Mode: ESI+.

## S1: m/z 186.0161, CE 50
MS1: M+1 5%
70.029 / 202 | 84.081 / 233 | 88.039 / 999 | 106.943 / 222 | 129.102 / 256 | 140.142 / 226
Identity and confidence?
[M+H]+ of C3H8NO6P, probably O-phosphoserine, NC(COP(=O)(O)O)C(=O)O. Estimated probability 0.83. RT = 14.4 min.
Peak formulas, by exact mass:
- 70.029 = C3H4NO+ (H5O5P lost)
- 88.039 = C3H6NO2+ (H3PO4 lost)
Possible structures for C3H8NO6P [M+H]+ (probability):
- O-phosphoserine, NC(COP(=O)(O)O)C(=O)O 0.83
- something else 0.17

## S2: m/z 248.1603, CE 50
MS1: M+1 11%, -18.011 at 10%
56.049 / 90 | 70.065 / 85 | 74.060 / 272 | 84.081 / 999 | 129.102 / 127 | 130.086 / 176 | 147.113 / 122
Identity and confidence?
[M+H]+ of C10H21N3O4; probably Thr-Lys, CC(O)C(N)C(=O)NC(CCCCN)C(=O)O or a near isomer. Class: Carboxylic acids and derivatives. Estimated probability 0.73. RT = 14.4 min.
Peak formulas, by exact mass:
- 56.049 = C3H6N+ (C7H16N2O4 lost)
- 70.065 = C4H8N+ (C6H14N2O4 lost)
- 74.060 = C3H8NO+ (C7H14N2O3 lost)
- 84.081 = C5H10N+ (C5H12N2O4 lost)
- 129.102 = C6H13N2O+ (C4H9NO3 lost)
- 130.086 = C6H12NO2+ (C4H10N2O2 lost)
- 147.113 = C6H15N2O2+ (C4H7NO2 lost)
Possible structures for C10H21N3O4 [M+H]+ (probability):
- Thr-Lys, CC(O)C(N)C(=O)NC(CCCCN)C(=O)O 0.73
- something else 0.27

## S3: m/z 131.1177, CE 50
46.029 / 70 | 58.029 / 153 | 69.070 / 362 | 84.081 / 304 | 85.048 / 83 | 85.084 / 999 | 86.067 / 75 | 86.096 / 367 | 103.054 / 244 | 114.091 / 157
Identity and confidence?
The ion is C6H15N2O+. Class: Carboxylic acids and derivatives. Estimated probability 1.00. RT = 14.4 min.
Peak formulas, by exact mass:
- 46.029 = CH4NO+ (C5H11N lost)
- 58.029 = C2H4NO+ (C4H11N lost)
- 69.070 = C5H9+ (CH6N2O lost)
- 84.081 = C5H10N+ (CH5NO lost)
- 86.096 = C5H12N+ (CH3NO lost)
- 114.091 = C6H12NO+ (NH3 lost)

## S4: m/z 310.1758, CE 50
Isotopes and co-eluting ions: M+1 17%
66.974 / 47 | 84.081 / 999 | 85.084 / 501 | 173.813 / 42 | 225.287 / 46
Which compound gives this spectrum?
Tentative composition C15H24N3O4+. Estimated probability 0.52. RT = 14.4 min.
Peak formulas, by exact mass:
- 84.081 = C5H10N+
Possible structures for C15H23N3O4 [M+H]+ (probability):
- H-Lys-Tyr-OH, NCCCCC(N)C(=O)NC(Cc1ccc(O)cc1)C(=O)O 0.10
- something else 0.90

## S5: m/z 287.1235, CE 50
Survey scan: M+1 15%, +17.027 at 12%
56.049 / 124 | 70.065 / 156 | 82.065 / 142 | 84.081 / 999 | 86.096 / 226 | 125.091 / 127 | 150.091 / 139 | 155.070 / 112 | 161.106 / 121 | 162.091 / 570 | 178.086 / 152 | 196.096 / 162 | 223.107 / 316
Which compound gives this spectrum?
Tentative composition C12H19N2O6+. Estimated probability 0.52. RT = 14.4 min.
Peak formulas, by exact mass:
- 56.049 = C3H6N+
- 70.065 = C4H8N+
- 82.065 = C5H8N+
- 84.081 = C5H10N+
- 86.096 = C5H12N+
- 150.091 = C9H12NO+ (C3H7NO5 lost)
- 155.070 = C8H11O3+ (C4H8N2O3 lost)
- 161.106 = C10H13N2+ (C2H6O6 lost)
- 162.091 = C10H12NO+ (C2H7NO5 lost)
- 178.086 = C10H12NO2+ (C2H7NO4 lost)
- 196.096 = C10H14NO3+ (C2H5NO3 lost)
- 223.107 = C11H15N2O3+ (CH2O2 + H2O lost)

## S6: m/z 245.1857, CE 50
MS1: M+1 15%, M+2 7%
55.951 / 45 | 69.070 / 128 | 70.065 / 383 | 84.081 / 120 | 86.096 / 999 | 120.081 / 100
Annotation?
[M+H]+ of C12H24N2O3; a weak lead is H-Leu-Ile-OH, CCC(C)C(NC(=O)C(N)CC(C)C)C(=O)O or something close to it. Class: Carboxylic acids and derivatives. Estimated probability 0.57. RT = 14.4 min.
Peak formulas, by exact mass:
- 69.070 = C5H9+ (C7H16N2O3 lost)
- 70.065 = C4H8N+ (C8H17NO3 lost)
- 84.081 = C5H10N+ (C7H15NO3 lost)
- 86.096 = C5H12N+ (C7H13NO3 lost)
- 120.081 = C8H10N+ (C4H15NO3 lost)

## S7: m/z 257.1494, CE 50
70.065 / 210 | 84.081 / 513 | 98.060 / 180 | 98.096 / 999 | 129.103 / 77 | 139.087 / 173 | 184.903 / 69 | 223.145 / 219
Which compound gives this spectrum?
C12H21N2O4+; most likely C12H20N2O4 as [M+H]+. No structure assigned. Class: Carboxylic acids and derivatives. This scan alone may not settle the call. Estimated probability 0.71. The spectrum may be mixed. RT = 14.4 min.
Peak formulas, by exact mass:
- 70.065 = C4H8N+ (C8H13NO4 lost)
- 84.081 = C5H10N+ (C7H11NO4 lost)
- 98.060 = C5H8NO+ (C7H13NO3 lost)
- 98.096 = C6H12N+ (C6H9NO4 lost)
- 129.103 = C6H13N2O+ (C6H8O3 lost)
- 139.087 = C7H11N2O+ (C5H10O3 lost)
Possible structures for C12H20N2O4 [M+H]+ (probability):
- CCC(C)C(NC(=O)CN1CCCC1=O)C(=O)O 0.09
- CC(C)CC(NC(=O)C1CCCN1C=O)C(=O)O (in silico) 0.05
- CCC(C)C(NC(=O)C1CCCN1C=O)C(=O)O (in silico) 0.05
- CC(C)CC(NC(=O)CN1CCCC1=O)C(=O)O 0.03
- something else 0.78

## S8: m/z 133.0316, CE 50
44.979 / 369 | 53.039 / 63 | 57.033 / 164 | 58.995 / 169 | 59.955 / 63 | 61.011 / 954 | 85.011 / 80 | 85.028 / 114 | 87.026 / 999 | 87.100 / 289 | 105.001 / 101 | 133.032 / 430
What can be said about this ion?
C5H9O2S+; most likely C5H8O2S as [M+H]+. No structure assigned. Estimated probability 0.73. The spectrum may be mixed. RT = 14.4 min.
Peak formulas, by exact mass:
- 44.979 = CHS+ (C4H8O2 lost)
- 53.039 = C4H5+ (CH4O2S lost)
- 57.033 = C3H5O+ (C2H4OS lost)
- 58.995 = C2H3S+ (C3H6O2 lost)
- 61.011 = C2H5S+ (C3H4O2 lost)
- 85.011 = C4H5S+ (CH4O2 lost)
- 85.028 = C4H5O2+ (CH4S lost)
- 87.026 = C4H7S+ (CH2O2 lost)
- 105.001 = C3H5O2S+ (C2H4 lost)
- 133.032 = C5H9O2S+ precursor
Possible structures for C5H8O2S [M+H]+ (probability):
- 3-methylsulfanyloxolan-2-one, CSC1CCOC1=O 0.19
- something else 0.81

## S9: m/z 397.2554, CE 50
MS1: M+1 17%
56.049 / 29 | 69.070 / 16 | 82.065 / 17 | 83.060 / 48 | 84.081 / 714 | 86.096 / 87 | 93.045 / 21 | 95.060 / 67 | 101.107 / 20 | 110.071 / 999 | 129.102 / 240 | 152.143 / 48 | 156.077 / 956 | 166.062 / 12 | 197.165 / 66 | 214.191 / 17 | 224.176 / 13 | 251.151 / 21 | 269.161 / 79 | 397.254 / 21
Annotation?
[M+H]+ of C18H32N6O4; a weak lead is CC(C)CC(NC(=O)C(Cc1cnc[nH]1)NC(=O)C(N)CCCCN)C(=O)O or something close to it. Class: Polypeptides. Estimated probability 0.53. RT = 14.4 min.
Peak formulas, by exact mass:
- 83.060 = C4H7N2+
- 84.081 = C5H10N+
- 86.096 = C5H12N+
- 95.060 = C5H7N2+
- 110.071 = C5H8N3+
- 129.102 = C6H13N2O+
- 152.143 = C10H18N+
- 156.077 = C6H10N3O2+
- 197.165 = C11H21N2O+
- 269.161 = C12H21N4O3+ (C6H12N2O lost)
- 397.254 = C18H33N6O4+ precursor

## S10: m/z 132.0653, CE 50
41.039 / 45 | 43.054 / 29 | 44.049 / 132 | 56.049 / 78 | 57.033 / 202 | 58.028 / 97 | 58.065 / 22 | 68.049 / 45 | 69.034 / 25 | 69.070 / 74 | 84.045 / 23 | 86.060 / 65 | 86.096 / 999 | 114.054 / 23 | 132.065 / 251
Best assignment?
The ion is C5H10NO3+. Some main peaks are unassigned, so the spectrum may be mixed. The spectrum may be mixed. RT = 14.4 min

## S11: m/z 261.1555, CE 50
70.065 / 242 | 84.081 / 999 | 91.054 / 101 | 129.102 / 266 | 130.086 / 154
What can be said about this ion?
C10H21N4O4+; most likely C10H20N4O4 as [M+H]+. No structure assigned. This scan alone may not settle the call. Estimated probability 0.92. RT = 14.4 min.
Peak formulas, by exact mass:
- 70.065 = C4H8N+ (C6H13N3O4 lost)
- 84.081 = C5H10N+ (C5H11N3O4 lost)
- 91.054 = C7H7+ (C3H14N4O4 lost)
- 129.102 = C6H13N2O+ (C4H8N2O3 lost)
- 130.086 = C6H12NO2+ (C4H9N3O2 lost)

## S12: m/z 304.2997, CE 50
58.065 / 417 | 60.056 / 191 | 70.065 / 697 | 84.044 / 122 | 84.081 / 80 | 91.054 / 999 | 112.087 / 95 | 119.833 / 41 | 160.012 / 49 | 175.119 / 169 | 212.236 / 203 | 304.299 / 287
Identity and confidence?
[M]+ of C21H38N; probably Benzododecinium, CCCCCCCCCCCC[N+](C)(C)Cc1ccccc1 or a near isomer. Class: Benzene and substituted derivatives. Estimated probability 0.89. The spectrum may be mixed. RT = 14.4 min.
Peak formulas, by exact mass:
- 58.065 = C3H8N+
- 70.065 = C4H8N+
- 84.081 = C5H10N+
- 91.054 = C7H7+
- 304.299 = C21H38N+ precursor
Possible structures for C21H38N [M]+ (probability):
- Benzododecinium, CCCCCCCCCCCC[N+](C)(C)Cc1ccccc1 0.89
- something else 0.11

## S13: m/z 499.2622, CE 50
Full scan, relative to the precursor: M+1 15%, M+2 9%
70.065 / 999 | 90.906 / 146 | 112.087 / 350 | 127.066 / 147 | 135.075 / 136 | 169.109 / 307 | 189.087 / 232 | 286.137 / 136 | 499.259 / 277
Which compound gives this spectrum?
C20H35N8O7+; most likely C20H34N8O7 as [M+H]+. No structure assigned. Class: Polypeptides. This scan alone may not settle the call. Estimated probability 0.90. RT = 14.4 min.
Peak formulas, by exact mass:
- 70.065 = C4H8N+
- 112.087 = C5H10N3+
- 135.075 = C4H11N2O3+
- 169.109 = C7H13N4O+
- 286.137 = C10H18N6O4+•
- 499.259 = C20H35N8O7+ precursor
Possible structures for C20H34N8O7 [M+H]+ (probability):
- N=C(N)NCCCC(N)C(=O)NCC(=O)N1CCCC1C(=O)N1CC(O)CC1C(=O)NCC(=O)O (in silico) 0.14
- something else 0.86

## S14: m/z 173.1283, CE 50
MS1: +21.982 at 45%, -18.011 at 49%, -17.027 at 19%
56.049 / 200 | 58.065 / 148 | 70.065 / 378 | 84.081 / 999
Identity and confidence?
C8H17N2O2+; most likely C8H16N2O2 as [M+H]+. No structure assigned. Estimated probability 0.88. RT = 14.3 min.
Peak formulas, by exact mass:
- 56.049 = C3H6N+ (C5H11NO2 lost)
- 58.065 = C3H8N+ (C5H9NO2 lost)
- 70.065 = C4H8N+ (C4H9NO2 lost)
- 84.081 = C5H10N+ (C3H7NO2 lost)

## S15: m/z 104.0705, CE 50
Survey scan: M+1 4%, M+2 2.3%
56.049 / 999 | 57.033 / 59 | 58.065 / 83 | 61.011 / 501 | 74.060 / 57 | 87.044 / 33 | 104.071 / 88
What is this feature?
C4H10NO2+; most likely C4H9NO2 as [M+H]+. No structure assigned. Estimated probability 0.86. RT = 14.4 min.
Peak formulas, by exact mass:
- 56.049 = C3H6N+ (CH4O2 lost)
- 57.033 = C3H5O+ (CH5NO lost)
- 58.065 = C3H8N+ (CH2O2 lost)
- 74.060 = C3H8NO+ (CH2O lost)
- 104.071 = C4H10NO2+ precursor
Possible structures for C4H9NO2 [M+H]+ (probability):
- (3-aminooxetan-3-yl)methanol, NC1(CO)COC1 0.11
- something else 0.89

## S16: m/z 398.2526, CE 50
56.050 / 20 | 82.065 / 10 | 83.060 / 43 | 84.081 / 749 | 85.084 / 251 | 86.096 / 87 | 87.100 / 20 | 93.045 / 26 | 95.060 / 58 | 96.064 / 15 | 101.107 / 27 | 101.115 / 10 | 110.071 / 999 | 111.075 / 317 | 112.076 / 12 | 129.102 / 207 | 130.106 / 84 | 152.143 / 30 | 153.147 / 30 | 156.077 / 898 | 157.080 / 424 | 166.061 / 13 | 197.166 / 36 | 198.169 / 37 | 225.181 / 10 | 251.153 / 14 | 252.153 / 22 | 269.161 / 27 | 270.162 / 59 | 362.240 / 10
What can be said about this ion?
Small ions: 156.077 C6H10N3O2+, 129.102 C6H13N2O+, 110.071 C5H8N3+, 95.060 C5H7N2+, 86.096 C5H12N+, 84.081 C5H10N+. The spectrum may be mixed. RT = 14.4 min

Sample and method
Species: Escherichia coli
Instrument: Thermo Orbitrap Exploris 240
Dose: 4x MIC
Strain: clinical isolate
Material: culture supernatant
Time: 0 h
Title: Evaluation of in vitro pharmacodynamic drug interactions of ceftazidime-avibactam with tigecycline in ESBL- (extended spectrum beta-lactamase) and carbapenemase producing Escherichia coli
